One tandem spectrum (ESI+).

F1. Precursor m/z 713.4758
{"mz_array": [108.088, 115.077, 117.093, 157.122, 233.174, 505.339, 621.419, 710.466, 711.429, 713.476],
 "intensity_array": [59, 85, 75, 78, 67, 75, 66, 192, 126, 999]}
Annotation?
By mass alone: 117.093 C6H13O2+, 115.077 C6H11O2+. tR 560 s.

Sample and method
Organism: Homo sapiens
MS platform: maXis
Preparation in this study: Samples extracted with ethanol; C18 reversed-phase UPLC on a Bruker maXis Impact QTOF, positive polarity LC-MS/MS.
Material: skin swab
Method: C18 RP-UPLC maXis Impact positive mode
Clinical group: healthy late preterm infant
MassIVE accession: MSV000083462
